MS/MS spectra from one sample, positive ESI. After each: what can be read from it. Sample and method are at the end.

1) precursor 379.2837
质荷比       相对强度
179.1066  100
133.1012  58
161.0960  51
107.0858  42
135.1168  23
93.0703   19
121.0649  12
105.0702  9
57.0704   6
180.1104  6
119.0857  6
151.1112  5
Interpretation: Fragments with one fitting formula: 161.0960 C11H13O+, 135.1168 C10H15+, 133.1012 C10H13+, 121.0649 C8H9O+, 119.0857 C9H11+, 107.0858 C8H11+, 105.0702 C8H9+, 93.0703 C7H9+, 57.0704 C4H9+. No formula scored well. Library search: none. Retention 463 s.

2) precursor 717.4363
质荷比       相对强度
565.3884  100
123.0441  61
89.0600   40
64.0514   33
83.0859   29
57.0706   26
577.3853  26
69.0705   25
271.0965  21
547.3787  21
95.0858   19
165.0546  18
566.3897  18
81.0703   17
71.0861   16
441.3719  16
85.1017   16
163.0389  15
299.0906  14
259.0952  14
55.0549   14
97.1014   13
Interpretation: Fragments with one fitting formula: 123.0441 C7H7O2+, 97.1014 C7H13+, 95.0858 C7H11+, 89.0600 C4H9O2+, 85.1017 C6H13+, 83.0859 C6H11+, 81.0703 C6H9+, 71.0861 C5H11+, 69.0705 C5H9+, 55.0549 C4H7+. Commonly read as 89.0600 (polyethylene glycol unit), though other structures fit. No formula scored well. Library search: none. Retention 457 s.

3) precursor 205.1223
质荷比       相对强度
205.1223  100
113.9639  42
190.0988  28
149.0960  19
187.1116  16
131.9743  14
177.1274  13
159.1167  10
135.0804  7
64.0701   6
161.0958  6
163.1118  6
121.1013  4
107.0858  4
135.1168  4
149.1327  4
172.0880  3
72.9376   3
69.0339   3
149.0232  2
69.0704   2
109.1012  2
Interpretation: Fragments with one fitting formula: 163.1118 C11H15O+, 159.1167 C12H15+, 149.1327 C11H17+, 149.0960 C10H13O+, 135.1168 C10H15+, 135.0804 C9H11O+, 121.1013 C9H13+, 107.0858 C8H11+, 69.0704 C5H9+, 69.0339 C4H5O+. No formula scored well. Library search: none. Retention 446 s.

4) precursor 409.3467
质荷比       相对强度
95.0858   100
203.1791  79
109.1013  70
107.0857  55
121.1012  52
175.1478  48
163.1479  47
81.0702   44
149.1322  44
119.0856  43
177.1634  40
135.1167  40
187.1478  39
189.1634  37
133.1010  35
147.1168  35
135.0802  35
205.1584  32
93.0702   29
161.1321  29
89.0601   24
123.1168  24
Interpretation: Fragments with one fitting formula: 163.1479 C12H19+, 149.1322 C11H17+, 147.1168 C11H15+, 135.1167 C10H15+, 135.0802 C9H11O+, 133.1010 C10H13+, 123.1168 C9H15+, 121.1012 C9H13+, 119.0856 C9H11+, 109.1013 C8H13+, 107.0857 C8H11+, 95.0858 C7H11+, 93.0702 C7H9+, 89.0601 C4H9O2+, 81.0702 C6H9+. Commonly read as 89.0601 (polyethylene glycol unit), though other structures fit. No formula scored well. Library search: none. Retention 443 s.

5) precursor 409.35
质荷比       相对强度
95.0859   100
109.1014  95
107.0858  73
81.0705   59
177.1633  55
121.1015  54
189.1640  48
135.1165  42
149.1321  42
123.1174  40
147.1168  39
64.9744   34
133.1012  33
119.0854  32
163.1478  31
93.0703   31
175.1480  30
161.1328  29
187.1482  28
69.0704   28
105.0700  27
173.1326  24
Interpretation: Fragments with one fitting formula: 173.1326 C13H17+, 161.1328 C12H17+, 147.1168 C11H15+, 133.1012 C10H13+, 123.1174 C9H15+, 121.1015 C9H13+, 119.0854 C9H11+, 109.1014 C8H13+, 107.0858 C8H11+, 105.0700 C8H9+, 95.0859 C7H11+, 93.0703 C7H9+, 81.0705 C6H9+, 69.0704 C5H9+. No formula scored well. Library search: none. Retention 378 s.

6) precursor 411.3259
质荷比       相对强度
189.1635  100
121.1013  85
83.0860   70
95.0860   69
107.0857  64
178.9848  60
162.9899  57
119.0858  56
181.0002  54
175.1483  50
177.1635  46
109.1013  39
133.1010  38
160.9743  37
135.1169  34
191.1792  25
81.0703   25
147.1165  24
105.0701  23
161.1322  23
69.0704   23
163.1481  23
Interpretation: Fragments with one fitting formula: 163.1481 C12H19+, 135.1169 C10H15+, 133.1010 C10H13+, 121.1013 C9H13+, 119.0858 C9H11+, 109.1013 C8H13+, 107.0857 C8H11+, 105.0701 C8H9+, 95.0860 C7H11+, 83.0860 C6H11+, 81.0703 C6H9+, 69.0704 C5H9+. No formula scored well. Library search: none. Retention 377 s.

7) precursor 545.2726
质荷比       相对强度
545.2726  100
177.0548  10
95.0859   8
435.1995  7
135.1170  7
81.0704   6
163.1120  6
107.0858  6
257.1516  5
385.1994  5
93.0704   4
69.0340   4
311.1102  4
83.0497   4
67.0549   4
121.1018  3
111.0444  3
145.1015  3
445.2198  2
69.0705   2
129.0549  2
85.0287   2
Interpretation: Fragments with one fitting formula: 163.1120 C11H15O+, 145.1015 C11H13+, 135.1170 C10H15+, 129.0549 C6H9O3+, 121.1018 C9H13+, 111.0444 C6H7O2+, 107.0858 C8H11+, 95.0859 C7H11+, 93.0704 C7H9+, 85.0287 C4H5O2+, 83.0497 C5H7O+, 81.0704 C6H9+, 69.0705 C5H9+, 69.0340 C4H5O+. No formula scored well. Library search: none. Retention 422 s.

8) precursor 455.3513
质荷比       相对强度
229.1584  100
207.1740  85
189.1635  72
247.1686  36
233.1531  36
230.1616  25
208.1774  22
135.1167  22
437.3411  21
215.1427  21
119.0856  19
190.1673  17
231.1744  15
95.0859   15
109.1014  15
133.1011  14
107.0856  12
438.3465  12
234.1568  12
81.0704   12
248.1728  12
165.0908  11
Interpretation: Fragments with one fitting formula: 135.1167 C10H15+, 133.1011 C10H13+, 119.0856 C9H11+, 109.1014 C8H13+, 107.0856 C8H11+, 95.0859 C7H11+, 81.0704 C6H9+. No formula scored well. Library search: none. Retention 413 s.

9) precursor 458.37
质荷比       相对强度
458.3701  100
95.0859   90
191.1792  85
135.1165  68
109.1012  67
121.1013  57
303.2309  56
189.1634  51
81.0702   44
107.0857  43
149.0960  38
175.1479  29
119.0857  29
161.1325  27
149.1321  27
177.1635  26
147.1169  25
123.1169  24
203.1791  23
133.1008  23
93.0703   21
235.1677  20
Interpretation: Best ion formula, uncertain: C30H49O3+. The selected precursor is its M+1 isotope peak. Estimated probability 0.85. Retention 384 s.

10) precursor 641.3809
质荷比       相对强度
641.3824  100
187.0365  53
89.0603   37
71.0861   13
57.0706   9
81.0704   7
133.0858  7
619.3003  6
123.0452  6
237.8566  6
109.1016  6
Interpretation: Fragments with one fitting formula: 133.0858 C6H13O3+, 109.1016 C8H13+, 89.0603 C4H9O2+, 81.0704 C6H9+, 71.0861 C5H11+. Commonly read as 89.0603 (polyethylene glycol unit), though other structures fit. No formula scored well. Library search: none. Retention 397 s.

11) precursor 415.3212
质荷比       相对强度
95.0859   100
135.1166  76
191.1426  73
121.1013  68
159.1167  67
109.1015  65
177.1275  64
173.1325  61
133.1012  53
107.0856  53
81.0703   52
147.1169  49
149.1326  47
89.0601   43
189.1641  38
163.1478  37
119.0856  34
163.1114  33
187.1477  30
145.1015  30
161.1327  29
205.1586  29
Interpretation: Fragments with one fitting formula: 173.1325 C13H17+, 161.1327 C12H17+, 159.1167 C12H15+, 149.1326 C11H17+, 147.1169 C11H15+, 145.1015 C11H13+, 135.1166 C10H15+, 133.1012 C10H13+, 121.1013 C9H13+, 119.0856 C9H11+, 109.1015 C8H13+, 107.0856 C8H11+, 95.0859 C7H11+, 89.0601 C4H9O2+, 81.0703 C6H9+. Commonly read as 89.0601 (polyethylene glycol unit), though other structures fit. No formula scored well. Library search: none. Retention 400 s.

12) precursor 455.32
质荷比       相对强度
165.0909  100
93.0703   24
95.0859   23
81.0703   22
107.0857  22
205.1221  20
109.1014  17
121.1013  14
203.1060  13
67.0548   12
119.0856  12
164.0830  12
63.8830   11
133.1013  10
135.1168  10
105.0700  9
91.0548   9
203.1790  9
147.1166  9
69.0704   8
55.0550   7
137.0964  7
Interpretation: Fragments with one fitting formula: 147.1166 C11H15+, 137.0964 C9H13O+, 135.1168 C10H15+, 133.1013 C10H13+, 121.1013 C9H13+, 119.0856 C9H11+, 109.1014 C8H13+, 107.0857 C8H11+, 105.0700 C8H9+, 95.0859 C7H11+, 93.0703 C7H9+, 91.0548 C7H7+, 81.0703 C6H9+, 69.0704 C5H9+, 67.0548 C5H7+. No formula scored well. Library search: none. Retention 446 s.

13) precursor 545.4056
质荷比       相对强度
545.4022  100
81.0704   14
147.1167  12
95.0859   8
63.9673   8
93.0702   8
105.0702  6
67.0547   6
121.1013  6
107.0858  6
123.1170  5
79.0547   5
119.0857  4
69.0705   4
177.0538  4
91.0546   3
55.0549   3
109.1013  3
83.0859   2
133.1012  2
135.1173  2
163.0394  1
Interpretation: Fragments with one fitting formula: 147.1167 C11H15+, 135.1173 C10H15+, 133.1012 C10H13+, 123.1170 C9H15+, 121.1013 C9H13+, 119.0857 C9H11+, 109.1013 C8H13+, 107.0858 C8H11+, 105.0702 C8H9+, 95.0859 C7H11+, 93.0702 C7H9+, 91.0546 C7H7+, 83.0859 C6H11+, 81.0704 C6H9+, 79.0547 C6H7+, 69.0705 C5H9+, 67.0547 C5H7+. Commonly read as 91.0546 (benzyl or tropylium), though other structures fit. No formula scored well. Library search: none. Retention 453 s.

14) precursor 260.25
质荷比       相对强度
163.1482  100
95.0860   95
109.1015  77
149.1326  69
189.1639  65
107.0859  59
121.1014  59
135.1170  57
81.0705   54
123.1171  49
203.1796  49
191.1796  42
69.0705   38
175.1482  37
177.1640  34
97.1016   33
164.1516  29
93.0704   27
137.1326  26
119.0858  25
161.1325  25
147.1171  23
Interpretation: No formula scored well. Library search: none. Retention 431 s.

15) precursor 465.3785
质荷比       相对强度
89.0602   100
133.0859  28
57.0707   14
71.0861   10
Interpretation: Fragments with one fitting formula: 133.0859 C6H13O3+, 89.0602 C4H9O2+, 71.0861 C5H11+. Commonly read as 133.0859 (polyethylene glycol unit), 89.0602 (polyethylene glycol unit), though other structures fit. No formula scored well. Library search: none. Retention 424 s.

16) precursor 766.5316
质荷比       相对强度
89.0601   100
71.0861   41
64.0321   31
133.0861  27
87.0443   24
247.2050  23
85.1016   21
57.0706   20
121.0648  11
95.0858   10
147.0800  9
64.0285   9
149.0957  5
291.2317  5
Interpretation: Fragments with one fitting formula: 133.0861 C6H13O3+, 121.0648 C8H9O+, 95.0858 C7H11+, 89.0601 C4H9O2+, 87.0443 C4H7O2+, 85.1016 C6H13+, 71.0861 C5H11+. Commonly read as 133.0861 (polyethylene glycol unit), 89.0601 (polyethylene glycol unit), though other structures fit. No formula scored well. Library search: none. Retention 385 s.

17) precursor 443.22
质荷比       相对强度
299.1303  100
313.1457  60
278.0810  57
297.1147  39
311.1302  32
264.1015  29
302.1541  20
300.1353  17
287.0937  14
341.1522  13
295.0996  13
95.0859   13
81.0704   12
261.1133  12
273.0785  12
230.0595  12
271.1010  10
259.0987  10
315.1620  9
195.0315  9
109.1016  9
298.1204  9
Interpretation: Fragments with one fitting formula: 109.1016 C8H13+, 95.0859 C7H11+, 81.0704 C6H9+. No formula scored well. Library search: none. Retention 442 s.

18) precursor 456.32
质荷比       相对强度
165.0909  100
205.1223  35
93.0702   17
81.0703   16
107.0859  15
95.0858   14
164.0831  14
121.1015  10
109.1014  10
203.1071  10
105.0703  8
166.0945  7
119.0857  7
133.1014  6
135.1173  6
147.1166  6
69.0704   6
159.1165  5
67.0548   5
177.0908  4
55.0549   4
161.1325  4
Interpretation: Fragments with one fitting formula: 147.1166 C11H15+, 135.1173 C10H15+, 133.1014 C10H13+, 121.1015 C9H13+, 119.0857 C9H11+, 109.1014 C8H13+, 107.0859 C8H11+, 105.0703 C8H9+, 95.0858 C7H11+, 93.0702 C7H9+, 81.0703 C6H9+, 69.0704 C5H9+, 67.0548 C5H7+. No formula scored well. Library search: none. Retention 446 s.

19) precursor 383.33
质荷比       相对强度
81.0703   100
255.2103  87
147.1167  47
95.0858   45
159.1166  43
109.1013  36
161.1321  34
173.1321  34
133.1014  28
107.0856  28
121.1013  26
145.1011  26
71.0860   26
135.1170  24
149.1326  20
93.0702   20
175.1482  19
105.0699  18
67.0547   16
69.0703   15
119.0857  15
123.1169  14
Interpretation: Fragments with one fitting formula: 149.1326 C11H17+, 147.1167 C11H15+, 145.1011 C11H13+, 135.1170 C10H15+, 133.1014 C10H13+, 123.1169 C9H15+, 121.1013 C9H13+, 119.0857 C9H11+, 109.1013 C8H13+, 107.0856 C8H11+, 105.0699 C8H9+, 95.0858 C7H11+, 93.0702 C7H9+, 81.0703 C6H9+, 71.0860 C5H11+, 69.0703 C5H9+, 67.0547 C5H7+. No formula scored well. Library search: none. Retention 459 s.

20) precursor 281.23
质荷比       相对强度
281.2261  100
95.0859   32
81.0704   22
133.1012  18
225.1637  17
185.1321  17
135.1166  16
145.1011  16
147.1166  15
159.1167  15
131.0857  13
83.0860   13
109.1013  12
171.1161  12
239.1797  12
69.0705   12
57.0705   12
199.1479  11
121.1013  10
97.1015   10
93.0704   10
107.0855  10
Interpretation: Fragments with one fitting formula: 135.1166 C10H15+, 121.1013 C9H13+, 109.1013 C8H13+, 107.0855 C8H11+, 97.1015 C7H13+, 95.0859 C7H11+, 93.0704 C7H9+, 83.0860 C6H11+, 81.0704 C6H9+, 69.0705 C5H9+. No formula scored well. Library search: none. Retention 400 s.

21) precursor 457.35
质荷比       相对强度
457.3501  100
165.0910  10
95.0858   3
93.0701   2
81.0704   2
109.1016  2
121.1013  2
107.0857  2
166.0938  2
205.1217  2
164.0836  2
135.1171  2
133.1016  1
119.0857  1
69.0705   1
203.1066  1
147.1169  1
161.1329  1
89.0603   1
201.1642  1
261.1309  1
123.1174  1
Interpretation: Fragments with one fitting formula: 161.1329 C12H17+, 147.1169 C11H15+, 135.1171 C10H15+, 133.1016 C10H13+, 123.1174 C9H15+, 121.1013 C9H13+, 119.0857 C9H11+, 109.1016 C8H13+, 107.0857 C8H11+, 95.0858 C7H11+, 93.0701 C7H9+, 89.0603 C4H9O2+, 81.0704 C6H9+, 69.0705 C5H9+. No formula scored well. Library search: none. Retention 447 s.

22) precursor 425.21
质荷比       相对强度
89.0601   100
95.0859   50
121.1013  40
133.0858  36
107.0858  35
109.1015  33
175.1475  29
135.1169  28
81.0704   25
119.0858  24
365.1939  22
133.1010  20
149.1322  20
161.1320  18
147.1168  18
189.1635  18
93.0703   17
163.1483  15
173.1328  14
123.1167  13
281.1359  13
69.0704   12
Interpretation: Fragments with one fitting formula: 173.1328 C13H17+, 163.1483 C12H19+, 147.1168 C11H15+, 135.1169 C10H15+, 133.1010 C10H13+, 133.0858 C6H13O3+, 123.1167 C9H15+, 121.1013 C9H13+, 119.0858 C9H11+, 109.1015 C8H13+, 107.0858 C8H11+, 95.0859 C7H11+, 93.0703 C7H9+, 89.0601 C4H9O2+, 81.0704 C6H9+, 69.0704 C5H9+. Commonly read as 133.0858 (polyethylene glycol unit), 89.0601 (polyethylene glycol unit), though other structures fit. No formula scored well. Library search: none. Retention 396 s.

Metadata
Source: Euphorbiaceae
Acquired on: Q-Exactive Plus
Preparation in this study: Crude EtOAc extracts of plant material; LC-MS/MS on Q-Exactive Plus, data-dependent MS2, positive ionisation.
Extract: ethyl acetate
Setting: New Caledonia
Material: plant crude extract
Method: Q-Exactive Plus, ddMS2, positive mode
Project: New Caledonian Euphorbiaceae part2
